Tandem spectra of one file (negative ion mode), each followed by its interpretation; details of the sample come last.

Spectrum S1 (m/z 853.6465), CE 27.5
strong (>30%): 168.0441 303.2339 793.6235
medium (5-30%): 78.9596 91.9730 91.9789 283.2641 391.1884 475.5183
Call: Best ion formula, uncertain: C48H90N2O8P-. RT = 659 s.
Annotated peaks: 793.6235: C46H86N2O6P- (C2H4O2 lost); 303.2339: C20H31O2-; 283.2641: C18H35O2-; 168.0441: C4H11NO4P-; 78.9596: O3P-

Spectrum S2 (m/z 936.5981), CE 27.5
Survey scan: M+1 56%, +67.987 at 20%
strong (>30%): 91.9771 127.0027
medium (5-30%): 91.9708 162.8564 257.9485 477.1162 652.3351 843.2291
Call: Best ion formula, uncertain: C49H88NNaO12P-. This ion alone may not settle the call. RT = 659 s

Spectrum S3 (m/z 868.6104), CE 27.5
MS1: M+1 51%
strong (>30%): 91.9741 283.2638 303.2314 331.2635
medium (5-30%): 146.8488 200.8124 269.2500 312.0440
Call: Composition C48H87NO10P-; not identified further. This scan alone may not settle the call. RT = 674 s

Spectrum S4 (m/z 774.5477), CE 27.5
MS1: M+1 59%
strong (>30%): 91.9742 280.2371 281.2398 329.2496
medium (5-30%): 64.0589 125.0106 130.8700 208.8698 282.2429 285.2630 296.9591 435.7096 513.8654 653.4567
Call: Best ion formula, uncertain: C45H77NO7P-. This scan alone may not settle the call. RT = 674 s

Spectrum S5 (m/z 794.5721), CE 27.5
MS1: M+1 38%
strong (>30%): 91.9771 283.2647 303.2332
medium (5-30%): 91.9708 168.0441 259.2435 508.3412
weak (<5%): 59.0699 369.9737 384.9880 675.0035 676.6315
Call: Likely formula C45H82NO8P ([M-H]-, ion C45H81NO8P-). Class: Glycerophospholipids. RT = 676 s.
Annotated peaks: 508.3412: C25H51NO7P-; 303.2332: C20H31O2-; 283.2647: C18H35O2-; 259.2435: C19H31-; 168.0441: C4H11NO4P-
Possible structures for C45H82NO8P [M-H]- (probability): PE-NMe2(18:0/20:4(5Z,8Z,11Z,14Z)), CCCCCC=CCC=CCC=CCC=CCCCC(=O)OC(COC(=O)CCCCCCCCCCCCCCCCC)COP(=O)(O)OCCN(C)C (0.30); PE-NMe2(20:4(8Z,11Z,14Z,17Z)/18:0), CCC=CCC=CCC=CCC=CCCCCCCC(=O)OCC(COP(=O)(O)OCCN(C)C)OC(=O)CCCCCCCCCCCCCCCCC (0.10); other (0.60)

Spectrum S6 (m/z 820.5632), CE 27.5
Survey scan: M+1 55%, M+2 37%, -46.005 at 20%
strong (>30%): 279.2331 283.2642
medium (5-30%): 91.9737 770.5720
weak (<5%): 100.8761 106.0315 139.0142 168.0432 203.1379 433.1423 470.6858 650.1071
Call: Best ion formula, uncertain: C44H84ClNO8P-. Class: Glycerophospholipids. RT = 676 s.
Annotated peaks: 283.2642: C18H35O2-; 279.2331: C18H31O2-

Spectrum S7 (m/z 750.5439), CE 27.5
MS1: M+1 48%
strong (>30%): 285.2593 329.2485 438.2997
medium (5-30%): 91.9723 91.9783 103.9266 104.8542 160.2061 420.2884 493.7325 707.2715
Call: Likely formula C43H78NO7P ([M-H]-, ion C43H77NO7P-). Class: Glycerophospholipids. This scan alone may not settle the call. RT = 682 s.
Annotated peaks: 438.2997: C21H45NO6P-; 420.2884: C21H43NO5P-; 329.2485: C22H33O2-; 285.2593: C21H33-

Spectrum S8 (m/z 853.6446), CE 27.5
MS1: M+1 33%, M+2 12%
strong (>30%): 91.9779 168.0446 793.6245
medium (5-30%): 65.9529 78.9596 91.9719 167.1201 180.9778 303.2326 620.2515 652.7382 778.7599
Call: Probably SM 42:4;O2, C47H89N2O6P, as [M+HCOO]-. RT = 685 s.
Annotated peaks: 793.6245: C46H86N2O6P- (C2H4O2 lost); 303.2326: C20H31O2-; 168.0446: C4H11NO4P-; 78.9596: O3P-

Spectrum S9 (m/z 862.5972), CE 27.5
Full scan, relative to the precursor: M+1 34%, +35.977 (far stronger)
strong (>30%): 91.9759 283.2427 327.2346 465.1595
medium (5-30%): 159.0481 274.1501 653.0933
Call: Tentatively the lipid PC O-40:7 (C48H84NO7P, [M+HCOO]-). RT = 685 s.
Annotated peaks: 327.2346: C22H31O2-; 283.2427: C21H31-

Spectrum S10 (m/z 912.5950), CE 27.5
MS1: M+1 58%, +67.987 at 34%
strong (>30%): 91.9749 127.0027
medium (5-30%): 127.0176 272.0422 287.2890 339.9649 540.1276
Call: Best ion formula, uncertain: C47H88NNaO12P-. This ion alone may not settle the call. RT = 685 s.
Annotated peaks: 272.0422: C10H10NO8-; 127.0027: C3H4NaO4-

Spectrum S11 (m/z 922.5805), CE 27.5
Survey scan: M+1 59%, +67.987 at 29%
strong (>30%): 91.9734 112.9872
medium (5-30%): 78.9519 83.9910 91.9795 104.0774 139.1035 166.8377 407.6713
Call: Best ion formula, uncertain: C48H86NNaO12P-. This ion alone may not settle the call. RT = 688 s

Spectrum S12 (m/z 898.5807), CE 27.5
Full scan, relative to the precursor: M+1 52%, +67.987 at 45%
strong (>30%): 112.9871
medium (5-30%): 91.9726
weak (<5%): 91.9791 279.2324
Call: Best ion formula, uncertain: C46H86NNaO12P-. This ion alone may not settle the call. RT = 691 s

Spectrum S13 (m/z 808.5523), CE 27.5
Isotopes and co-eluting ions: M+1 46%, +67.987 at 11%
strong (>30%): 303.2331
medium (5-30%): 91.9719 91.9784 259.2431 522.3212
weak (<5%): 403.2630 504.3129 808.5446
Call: Likely formula C45H80NO9P ([M-H]-, ion C45H79NO9P-). Class: Glycerophospholipids. RT = 694 s.
Annotated peaks: 808.5446: C45H79NO9P- precursor; 522.3212: C25H49NO8P-; 303.2331: C20H31O2-; 259.2431: C19H31-
Possible structures for C45H80NO9P [M-H]- (probability): CCCCCC=CCC=CCC=CCC=CCCCC(=O)OC(COC(C)=O)COP(=O)(O)OCCNC(=O)CCCCCCCCCCCCCCCCC (0.19); CCCCCC=CCC=CCC=CCC=CCCCC(=O)OCC(COP(=O)(O)OCCNC(=O)CCCCCCCCCCCCCCCCC)OC(C)=O (0.12); CCCCCC=CCC=CCC=CCC=CCCCC(=O)OCC(COP(=O)(O)OCCNC(=O)CCCCCCC)OC(=O)CCCCCCCCCCC (0.03); CCCCCC=CCC=CCC=CCC=CCCCC(=O)OCC(COP(=O)(O)OCCNC(=O)CCCCC)OC(=O)CCCCCCCCCCCCC (0.03); other (0.63)

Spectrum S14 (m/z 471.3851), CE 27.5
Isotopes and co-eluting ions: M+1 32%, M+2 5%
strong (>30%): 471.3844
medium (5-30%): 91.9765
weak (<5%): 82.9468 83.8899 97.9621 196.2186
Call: Best ion formula, uncertain: C31H51O3-. RT = 694 s

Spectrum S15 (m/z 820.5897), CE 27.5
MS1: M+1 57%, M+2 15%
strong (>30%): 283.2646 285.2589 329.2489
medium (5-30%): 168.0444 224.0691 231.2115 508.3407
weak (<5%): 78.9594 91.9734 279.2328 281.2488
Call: Likely formula C47H84NO8P ([M-H]-, ion C47H83NO8P-). Class: Glycerophospholipids. RT = 700 s.
Annotated peaks: 508.3407: C25H51NO7P-; 329.2489: C22H33O2-; 285.2589: C21H33-; 283.2646: C18H35O2-; 231.2115: C17H27-; 224.0691: C7H15NO5P-; 168.0444: C4H11NO4P-
Possible structures for C47H84NO8P [M-H]- (probability): CCCCCC=CCC=CCC=CCC=CCC=CCCC(=O)OCC(COP(=O)(O)OCCN(C)C)OC(=O)CCCCCCCCCCCCCCCCC (0.22); CCCCCC=CCC=CCC=CCC=CCC=CCCC(=O)OC(COC(=O)CCCCCCCCCCCCCCCCC)COP(=O)(O)OCCN(C)C (0.17); other (0.61)

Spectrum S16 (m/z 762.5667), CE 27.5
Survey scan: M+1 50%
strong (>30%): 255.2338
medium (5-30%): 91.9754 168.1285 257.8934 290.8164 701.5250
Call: Tentatively the lipid PC O-32:1 (C40H80NO7P, [M+HCOO]-). RT = 701 s.
Annotated peaks: 255.2338: C16H31O2-

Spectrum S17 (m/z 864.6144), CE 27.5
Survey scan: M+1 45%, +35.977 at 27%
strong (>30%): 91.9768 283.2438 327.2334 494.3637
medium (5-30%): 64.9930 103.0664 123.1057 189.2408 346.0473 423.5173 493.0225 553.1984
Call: Tentatively the lipid PC O-40:6 (C48H86NO7P, [M+HCOO]-). RT = 701 s.
Annotated peaks: 283.2438: C21H31-

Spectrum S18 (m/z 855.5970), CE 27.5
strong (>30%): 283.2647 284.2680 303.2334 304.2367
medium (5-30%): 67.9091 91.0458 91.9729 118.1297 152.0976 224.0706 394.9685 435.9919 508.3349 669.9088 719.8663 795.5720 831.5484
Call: Probably PC 38:4, C46H84NO8P, as [M+HCOO]-. The selected precursor is its M+1 isotope peak. RT = 707 s

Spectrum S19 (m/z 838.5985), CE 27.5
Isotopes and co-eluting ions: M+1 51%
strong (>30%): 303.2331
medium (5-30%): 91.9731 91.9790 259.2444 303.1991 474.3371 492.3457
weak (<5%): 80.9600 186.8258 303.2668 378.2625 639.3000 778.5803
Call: Likely formula C46H84NO7P ([M+HCOO]-, ion C47H85NO9P-). Class: Glycerophospholipids. RT = 711 s.
Annotated peaks: 778.5803: C45H81NO7P- (C2H4O2 lost); 492.3457: C25H51NO6P-; 474.3371: C25H49NO5P-; 303.2331: C20H31O2-; 303.1991: C19H27O3-; 259.2444: C19H31-

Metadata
Organism or sample type: Mus musculus
Instrument: Thermo Q Exactive Orbitrap
Material: blood plasma
Treatment: dimethyl fumarate
Medium: high-fat diet
Sample metadata: sample source: Plasma; diet: HFD; chromatography: Reversed phase; Thermo Acclaim C30 (150 x 2.1mm,3um)
Title: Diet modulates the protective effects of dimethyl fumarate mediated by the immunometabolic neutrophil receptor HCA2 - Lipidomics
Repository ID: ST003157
